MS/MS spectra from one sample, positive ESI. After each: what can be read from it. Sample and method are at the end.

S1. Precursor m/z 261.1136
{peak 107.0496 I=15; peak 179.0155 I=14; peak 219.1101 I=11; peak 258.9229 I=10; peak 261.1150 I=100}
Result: Best ion formula, uncertain: C15H17O4+. A better scan would help confirm this. It comes off at 4.2 min.

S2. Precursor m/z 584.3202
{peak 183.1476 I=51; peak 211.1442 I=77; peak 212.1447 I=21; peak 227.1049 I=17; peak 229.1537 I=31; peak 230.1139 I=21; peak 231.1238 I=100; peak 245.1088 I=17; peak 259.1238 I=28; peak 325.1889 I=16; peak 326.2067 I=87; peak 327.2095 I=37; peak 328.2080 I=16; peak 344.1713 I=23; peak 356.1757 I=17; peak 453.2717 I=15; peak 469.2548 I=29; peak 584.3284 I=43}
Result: Formula: undetermined. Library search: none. It comes off at 4.0 min.

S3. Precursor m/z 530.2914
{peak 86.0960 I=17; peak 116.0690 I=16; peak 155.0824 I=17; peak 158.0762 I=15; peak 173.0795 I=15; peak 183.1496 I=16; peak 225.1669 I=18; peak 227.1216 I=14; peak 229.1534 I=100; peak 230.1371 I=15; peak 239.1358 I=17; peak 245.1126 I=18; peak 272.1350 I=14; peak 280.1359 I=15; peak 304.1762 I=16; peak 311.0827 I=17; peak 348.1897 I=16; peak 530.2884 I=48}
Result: Fragments with one fitting formula: 116.0690 C5H10NO2+, 86.0960 C5H12N+. Possible markers: 86.0960 (leucine or isoleucine immonium). Formula: undetermined. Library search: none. It comes off at 4.3 min.

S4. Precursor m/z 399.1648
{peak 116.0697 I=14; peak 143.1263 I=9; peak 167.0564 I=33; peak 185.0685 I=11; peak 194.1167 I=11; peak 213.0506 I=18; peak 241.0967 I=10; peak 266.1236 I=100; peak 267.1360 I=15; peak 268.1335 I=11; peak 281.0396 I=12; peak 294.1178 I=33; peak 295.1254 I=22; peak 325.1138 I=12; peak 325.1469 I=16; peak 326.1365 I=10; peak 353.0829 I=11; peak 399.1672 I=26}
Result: Likely formula C20H22N4O5 ([M+H]+, ion C20H23N4O5+). A better scan would help confirm this. It comes off at 4.3 min.
Possible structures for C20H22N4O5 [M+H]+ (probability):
  CC(C)C(NC(=O)c1cc2c(cn1)[nH]c1ccccc12)C(=O)NC(CO)C(=O)O (in silico) 0.19
  not listed 0.81
Peaks:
  116.0697 C5H10NO2+
  167.0564 C6H7N4O2+
  194.1167 C11H16NO2+
  213.0506 C8H9N2O5+ (C12H14N2 lost)
  241.0967 C14H13N2O2+ (C6H10N2O3 lost)
  268.1335 C17H18NO2+ (C3H5N3O3 lost)
  295.1254 C14H19N2O5+ (C6H4N2 lost)
  326.1365 C19H20NO4+ (CH3N3O lost)
  399.1672 C20H23N4O5+ (precursor)

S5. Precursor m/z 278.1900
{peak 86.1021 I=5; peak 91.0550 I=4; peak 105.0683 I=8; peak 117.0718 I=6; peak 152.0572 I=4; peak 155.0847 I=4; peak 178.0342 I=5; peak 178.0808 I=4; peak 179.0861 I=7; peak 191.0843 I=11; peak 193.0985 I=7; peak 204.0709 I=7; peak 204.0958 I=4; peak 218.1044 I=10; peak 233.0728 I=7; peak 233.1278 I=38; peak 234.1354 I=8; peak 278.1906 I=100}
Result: Composition C20H24N+; not identified further. A better scan would help confirm this. It comes off at 4.1 min.

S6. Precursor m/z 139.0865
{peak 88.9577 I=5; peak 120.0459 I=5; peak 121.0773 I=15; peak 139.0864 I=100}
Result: Best ion formula, uncertain: C7H11N2O+. It comes off at 4.2 min.
Possible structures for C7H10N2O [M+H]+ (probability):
  (5-cyclopropyl-1H-imidazol-2-yl)methanol, OCc1ncc(C2CC2)[nH]1 0.25
  (2-cyclopropyl-1H-imidazol-5-yl)methanol, OCc1cnc(C2CC2)[nH]1 0.03
  not listed 0.72
Peaks:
  121.0773 C7H9N2+ (H2O lost)
  139.0864 C7H11N2O+ (precursor)

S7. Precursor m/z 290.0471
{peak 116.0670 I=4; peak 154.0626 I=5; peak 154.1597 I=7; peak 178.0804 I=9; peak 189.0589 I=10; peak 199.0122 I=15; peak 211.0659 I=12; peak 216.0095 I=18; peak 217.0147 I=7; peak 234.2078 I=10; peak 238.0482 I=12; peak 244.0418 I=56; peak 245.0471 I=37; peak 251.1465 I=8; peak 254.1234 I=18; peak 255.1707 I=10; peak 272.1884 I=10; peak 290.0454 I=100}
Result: Composition C14H12NO4S+; not identified further. A better scan would help confirm this. It comes off at 4.0 min.

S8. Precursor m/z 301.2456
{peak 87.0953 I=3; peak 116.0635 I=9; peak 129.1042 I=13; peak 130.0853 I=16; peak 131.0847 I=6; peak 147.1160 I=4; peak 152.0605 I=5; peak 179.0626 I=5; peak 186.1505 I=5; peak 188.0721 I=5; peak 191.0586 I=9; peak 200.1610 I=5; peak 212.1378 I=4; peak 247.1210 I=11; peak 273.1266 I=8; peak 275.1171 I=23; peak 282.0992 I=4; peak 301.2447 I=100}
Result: Composition C16H33N2O3+; not identified further. A better scan would help confirm this. It comes off at 3.9 min.

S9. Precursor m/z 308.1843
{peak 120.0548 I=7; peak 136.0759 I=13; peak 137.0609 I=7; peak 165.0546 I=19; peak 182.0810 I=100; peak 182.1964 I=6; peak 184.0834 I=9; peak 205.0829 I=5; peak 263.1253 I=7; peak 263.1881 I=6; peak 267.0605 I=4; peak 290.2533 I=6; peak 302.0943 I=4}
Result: [M+H]+ of C17H25NO4; best candidate, uncertain: Tyr-C8:0, CCCCCCCC(=O)NC(Cc1ccc(O)cc1)C(=O)O. Class: Carboxylic acids and derivatives. It comes off at 4.3 min.
Possible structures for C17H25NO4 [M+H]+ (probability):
  Tyr-C8:0, CCCCCCCC(=O)NC(Cc1ccc(O)cc1)C(=O)O 0.57
  not listed 0.43
Peaks:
  136.0759 C8H10NO+ (C9H16O3 lost)
  137.0609 C8H9O2+ (C9H17NO2 lost)
  165.0546 C9H9O3+ (C8H17NO lost)
  182.0810 C9H12NO3+ (C8H14O lost)
  263.1253 C15H19O4+ (C2H7N lost)

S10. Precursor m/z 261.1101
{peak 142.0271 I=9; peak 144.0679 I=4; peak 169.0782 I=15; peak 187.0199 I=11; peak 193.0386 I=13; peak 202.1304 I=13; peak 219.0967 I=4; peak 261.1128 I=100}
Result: Best ion formula, uncertain: C15H17O4+. A better scan would help confirm this. It comes off at 4.3 min.

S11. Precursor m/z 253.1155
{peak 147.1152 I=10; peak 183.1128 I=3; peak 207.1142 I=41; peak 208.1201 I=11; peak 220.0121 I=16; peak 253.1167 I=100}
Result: Likely formula C12H16N2O4 ([M+H]+, ion C12H17N2O4+). A better scan would help confirm this. It comes off at 4.3 min.
Peaks:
  147.1152 C11H15+ (CH2N2O4 lost)
  183.1128 C9H15N2O2+ (C3H2O2 lost)
  207.1142 C11H15N2O2+ (CH2O2 lost)
  253.1167 C12H17N2O4+ (precursor)

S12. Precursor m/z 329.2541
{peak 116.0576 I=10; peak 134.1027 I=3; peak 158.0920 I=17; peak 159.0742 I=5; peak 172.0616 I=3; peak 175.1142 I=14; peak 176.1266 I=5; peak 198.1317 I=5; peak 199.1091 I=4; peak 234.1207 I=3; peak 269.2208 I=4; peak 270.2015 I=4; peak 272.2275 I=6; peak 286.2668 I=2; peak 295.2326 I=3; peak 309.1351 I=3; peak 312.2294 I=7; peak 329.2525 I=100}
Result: Likely formula C16H32N4O3 ([M+H]+, ion C16H33N4O3+). Class: Carboxylic acids and derivatives. It comes off at 3.9 min.
Possible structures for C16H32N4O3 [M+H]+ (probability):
  C10:0 N-Acyl Arginine, CCCCCCCCCC(=O)NC(CCCNC(=N)N)C(=O)O (in silico) 0.13
  not listed 0.87
Peaks:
  158.0920 C6H12N3O2+ (C10H21NO lost)
  199.1091 C9H15N2O3+ (C7H18N2 lost)
  269.2208 C15H29N2O2+ (CH4N2O lost)
  312.2294 C16H30N3O3+ (NH3 lost)
  329.2525 C16H33N4O3+ (precursor)

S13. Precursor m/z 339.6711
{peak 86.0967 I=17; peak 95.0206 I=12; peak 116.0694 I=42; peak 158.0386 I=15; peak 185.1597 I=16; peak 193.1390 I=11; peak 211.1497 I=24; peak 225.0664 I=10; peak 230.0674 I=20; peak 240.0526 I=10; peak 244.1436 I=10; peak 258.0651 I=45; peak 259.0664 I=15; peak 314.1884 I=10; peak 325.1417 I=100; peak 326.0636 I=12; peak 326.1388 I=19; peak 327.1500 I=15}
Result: Fragments with one fitting formula: 116.0694 C5H10NO2+, 86.0967 C5H12N+. Possible markers: 86.0967 (leucine or isoleucine immonium). Formula: undetermined. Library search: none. It comes off at 4.0 min.

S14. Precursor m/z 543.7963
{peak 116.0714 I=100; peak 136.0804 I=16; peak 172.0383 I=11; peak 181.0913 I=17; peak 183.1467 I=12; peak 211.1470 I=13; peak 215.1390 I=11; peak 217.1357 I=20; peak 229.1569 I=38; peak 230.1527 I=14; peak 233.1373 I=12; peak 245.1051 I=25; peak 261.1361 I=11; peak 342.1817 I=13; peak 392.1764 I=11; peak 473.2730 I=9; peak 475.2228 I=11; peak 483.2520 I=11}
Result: Fragments with one fitting formula: 116.0714 C5H10NO2+. Formula: undetermined. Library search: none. It comes off at 4.1 min.

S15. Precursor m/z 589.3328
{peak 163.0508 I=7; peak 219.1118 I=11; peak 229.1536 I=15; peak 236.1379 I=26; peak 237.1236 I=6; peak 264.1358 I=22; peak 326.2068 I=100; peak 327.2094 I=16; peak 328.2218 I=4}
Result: Likely formula C29H44N6O7 ([M+H]+, ion C29H45N6O7+). It comes off at 3.9 min.
Peaks:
  163.0508 C8H7N2O2+
  219.1118 C12H15N2O2+
  229.1536 C11H21N2O3+
  236.1379 C12H18N3O2+
  237.1236 C12H17N2O3+

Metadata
Species: Staphylococcus epidermidis
Mass spectrometer: maXis
Run details: material: bacterial culture supernatant extract; extract: methanol; setting: healthy human skin isolate; medium: Tryptic Soy Broth
Project: Staphylococcus healthy skin isolates
MassIVE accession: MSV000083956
